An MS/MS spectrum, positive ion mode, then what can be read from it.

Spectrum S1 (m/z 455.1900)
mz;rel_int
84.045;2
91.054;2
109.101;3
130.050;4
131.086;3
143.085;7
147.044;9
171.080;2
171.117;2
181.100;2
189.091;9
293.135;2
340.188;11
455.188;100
[M+Na]+ of C21H28N4O6; a weak lead is CCC(C)C(N)C(=O)NC(CC(=O)O)C(=O)NC(Cc1c[nH]c2ccccc12)C(=O)O or something close to it. This ion alone may not settle the call. Eluted at 2.3 min.
Annotated peaks: 455.188 = precursor; 340.188 = C19H27NNaO3+; 293.135 = C14H22NaO5+; 189.091 = C12H13O2+; 171.117 = C13H15+; 171.080 = C12H11O+; 147.044 = C9H7O2+; 143.085 = C11H11+; 130.050 = C5H8NO3+; 109.101 = C8H13+; 91.054 = C7H7+; 84.045 = C4H6NO+

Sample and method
Source given for the study: environmental samples
Instrument: Q Exactive
Preparation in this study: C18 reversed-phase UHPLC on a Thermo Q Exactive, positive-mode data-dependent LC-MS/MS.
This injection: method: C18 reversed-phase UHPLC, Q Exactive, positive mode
Title: EMP 500 Metabolomics
